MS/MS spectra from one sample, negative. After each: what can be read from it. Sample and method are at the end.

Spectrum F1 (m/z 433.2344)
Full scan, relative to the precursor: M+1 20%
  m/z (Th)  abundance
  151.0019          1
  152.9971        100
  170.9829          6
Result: Probably LPA 18:2, C21H39O7P, as [M-H]-. (p = 0.72). RT 35.4 min. Energy setting: 35.
Peak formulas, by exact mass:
152.9971: C3H6O5P-

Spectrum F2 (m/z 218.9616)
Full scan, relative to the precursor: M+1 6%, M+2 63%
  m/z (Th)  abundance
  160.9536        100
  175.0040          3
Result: Tentatively 2,4-Dichlorophenoxyacetic acid, O=C(O)COc1ccc(Cl)cc1Cl (C8H6Cl2O3, [M-H]-). Much of the strong signal is not assigned to this ion. RT 35.2 min. Energy setting: 35.

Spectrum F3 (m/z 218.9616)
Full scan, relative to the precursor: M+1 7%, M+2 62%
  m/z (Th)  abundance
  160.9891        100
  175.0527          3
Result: Ion formula probably C8H5Cl2O3-. This scan alone may not settle the call. Much of the strong signal is not assigned to this ion. RT 35.4 min. Energy setting: 35.

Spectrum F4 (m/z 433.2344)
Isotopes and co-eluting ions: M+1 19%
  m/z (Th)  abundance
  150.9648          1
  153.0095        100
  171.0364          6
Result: Tentatively the lipid LPA 18:2 (C21H39O7P, [M-H]-). This scan alone may not settle the call. (p = 0.67). RT 35.3 min. Energy setting: 35.

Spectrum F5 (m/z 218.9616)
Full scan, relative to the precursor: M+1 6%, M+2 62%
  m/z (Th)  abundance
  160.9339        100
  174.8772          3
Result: Ion formula C8H5Cl2O3-; adduct and structure open. This scan alone may not settle the call. Much of the strong signal is not assigned to this ion. RT 35.4 min. Energy setting: 35.

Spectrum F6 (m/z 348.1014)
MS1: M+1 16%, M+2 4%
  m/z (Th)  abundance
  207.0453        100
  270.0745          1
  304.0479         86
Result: Tentatively Ampicillin, CC1(C)SC2C(NC(=O)C(N)c3ccccc3)C(=O)N2C1C(=O)O or a related isomer (C16H19N3O4S, [M-H]-). This scan alone may not settle the call. (p = 0.68). RT 35.2 min. Energy setting: 35.
Chance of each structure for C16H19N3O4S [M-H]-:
Ampicillin, CC1(C)SC2C(NC(=O)C(N)c3ccccc3)C(=O)N2C1C(=O)O 0.68
Penicillin T, CC1(C)SC2C(NC(=O)Cc3ccc(N)cc3)C(=O)N2C1C(=O)O 0.03
something else 0.29

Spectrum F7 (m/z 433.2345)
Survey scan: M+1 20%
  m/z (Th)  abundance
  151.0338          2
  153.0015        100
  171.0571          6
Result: Ion formula probably C21H38O7P-. This scan alone may not settle the call. Much of the strong signal is not assigned to this ion. RT 35.4 min. Energy setting: 35.

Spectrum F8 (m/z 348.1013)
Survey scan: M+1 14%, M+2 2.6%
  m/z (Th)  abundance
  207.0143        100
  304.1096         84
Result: Likely Ampicillin, CC1(C)SC2C(NC(=O)C(N)c3ccccc3)C(=O)N2C1C(=O)O or a close isomer (C16H19N3O4S, [M-H]-). This scan alone may not settle the call. (p = 0.75). RT 35.2 min. Energy setting: 35.
Chance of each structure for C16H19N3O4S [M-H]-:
Ampicillin, CC1(C)SC2C(NC(=O)C(N)c3ccccc3)C(=O)N2C1C(=O)O 0.16
Penicillin T, CC1(C)SC2C(NC(=O)Cc3ccc(N)cc3)C(=O)N2C1C(=O)O 0.03
something else 0.81
Peak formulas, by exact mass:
304.1096: C15H18N3O2S-

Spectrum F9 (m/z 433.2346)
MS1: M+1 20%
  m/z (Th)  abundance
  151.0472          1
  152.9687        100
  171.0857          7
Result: Ion formula probably C21H38O7P-. This scan alone may not settle the call. Much of the strong signal is not assigned to this ion. RT 35.3 min. Energy setting: 35.

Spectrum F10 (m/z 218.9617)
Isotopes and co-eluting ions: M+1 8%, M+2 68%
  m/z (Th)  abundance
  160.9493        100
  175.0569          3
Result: Ion formula probably C8H5Cl2O3-. This scan alone may not settle the call. Much of the strong signal is not assigned to this ion. RT 35.2 min. Energy setting: 35.

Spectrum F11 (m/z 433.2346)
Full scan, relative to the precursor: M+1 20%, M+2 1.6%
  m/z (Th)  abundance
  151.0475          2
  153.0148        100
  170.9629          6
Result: Ion formula probably C21H38O7P-. This scan alone may not settle the call. Much of the strong signal is not assigned to this ion. RT 35.2 min. Energy setting: 35.

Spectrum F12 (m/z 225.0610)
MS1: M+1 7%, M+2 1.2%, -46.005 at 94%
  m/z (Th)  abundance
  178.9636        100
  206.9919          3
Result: Ion formula probably C7H13O8-. Much of the strong signal is not assigned to this ion. RT 35.3 min. Energy setting: 35.

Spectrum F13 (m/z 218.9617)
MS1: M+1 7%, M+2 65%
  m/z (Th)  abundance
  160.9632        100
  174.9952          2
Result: Ion formula C8H5Cl2O3-; adduct and structure open. This scan alone may not settle the call. Much of the strong signal is not assigned to this ion. RT 35.3 min. Energy setting: 35.

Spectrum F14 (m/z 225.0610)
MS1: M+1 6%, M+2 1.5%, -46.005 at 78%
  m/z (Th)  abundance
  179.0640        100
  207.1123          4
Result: Ion formula probably C7H13O8-. This scan alone may not settle the call. Much of the strong signal is not assigned to this ion. RT 35.2 min. Energy setting: 35.

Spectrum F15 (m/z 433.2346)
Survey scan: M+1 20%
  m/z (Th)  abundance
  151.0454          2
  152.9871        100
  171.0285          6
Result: Ion formula probably C21H38O7P-. This scan alone may not settle the call. Much of the strong signal is not assigned to this ion. RT 35.3 min. Energy setting: 35.

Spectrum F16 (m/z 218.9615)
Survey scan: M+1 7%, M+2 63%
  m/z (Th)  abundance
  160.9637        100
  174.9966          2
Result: Ion formula C8H5Cl2O3-; adduct and structure open. This scan alone may not settle the call. Much of the strong signal is not assigned to this ion. RT 35.4 min. Energy setting: 35.

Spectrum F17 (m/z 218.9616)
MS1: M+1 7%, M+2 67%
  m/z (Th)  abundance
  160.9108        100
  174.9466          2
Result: Ion formula probably C8H5Cl2O3-. This scan alone may not settle the call. Much of the strong signal is not assigned to this ion. RT 35.3 min. Energy setting: 35.

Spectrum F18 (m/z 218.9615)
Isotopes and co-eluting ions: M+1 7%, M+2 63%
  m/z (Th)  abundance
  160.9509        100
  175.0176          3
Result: Ion formula probably C8H5Cl2O3-. Much of the strong signal is not assigned to this ion. RT 35.3 min. Energy setting: 35.

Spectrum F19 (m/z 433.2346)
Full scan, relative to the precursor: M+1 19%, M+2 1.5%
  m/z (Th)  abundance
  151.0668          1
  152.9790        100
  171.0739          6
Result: Ion formula probably C21H38O7P-. This scan alone may not settle the call. Much of the strong signal is not assigned to this ion. RT 35.2 min. Energy setting: 35.

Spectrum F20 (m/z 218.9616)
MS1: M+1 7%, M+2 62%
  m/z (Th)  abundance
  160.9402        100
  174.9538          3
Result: Ion formula C8H5Cl2O3-; adduct and structure open. This scan alone may not settle the call. Much of the strong signal is not assigned to this ion. RT 35.2 min. Energy setting: 35.

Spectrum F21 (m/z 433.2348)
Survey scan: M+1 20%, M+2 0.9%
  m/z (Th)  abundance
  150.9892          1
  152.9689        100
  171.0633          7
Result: Ion formula probably C21H38O7P-. This scan alone may not settle the call. Much of the strong signal is not assigned to this ion. RT 35.2 min. Energy setting: 35.

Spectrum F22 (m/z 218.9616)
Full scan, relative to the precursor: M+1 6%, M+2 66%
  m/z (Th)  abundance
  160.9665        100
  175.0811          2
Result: Ion formula probably C8H5Cl2O3-. Much of the strong signal is not assigned to this ion. RT 35.3 min. Energy setting: 35.

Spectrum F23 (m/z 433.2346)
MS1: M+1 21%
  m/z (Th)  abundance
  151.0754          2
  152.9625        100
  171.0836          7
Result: Ion formula probably C21H38O7P-. This scan alone may not settle the call. Much of the strong signal is not assigned to this ion. RT 35.2 min. Energy setting: 35.

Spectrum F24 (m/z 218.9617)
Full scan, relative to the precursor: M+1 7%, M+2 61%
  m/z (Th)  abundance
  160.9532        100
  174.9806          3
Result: Tentatively 2,4-Dichlorophenoxyacetic acid, O=C(O)COc1ccc(Cl)cc1Cl (C8H6Cl2O3, [M-H]-). Much of the strong signal is not assigned to this ion. RT 35.1 min. Energy setting: 35.

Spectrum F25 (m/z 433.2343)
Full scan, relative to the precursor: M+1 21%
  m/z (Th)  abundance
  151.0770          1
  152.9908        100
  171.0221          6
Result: Probably LPA 18:2, C21H39O7P, as [M-H]-. (p = 0.72). RT 35.4 min. Energy setting: 35.
Peak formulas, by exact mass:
171.0221: C7H8O3P-

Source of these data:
Listed for the study as a whole: Jatropha curcas, blank sample
Acquired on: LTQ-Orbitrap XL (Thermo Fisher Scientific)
Sample metadata: isolate: KDRI2022_SE15_JC0002; organism: Jatropha curcas; dev stage: stage 2
Project: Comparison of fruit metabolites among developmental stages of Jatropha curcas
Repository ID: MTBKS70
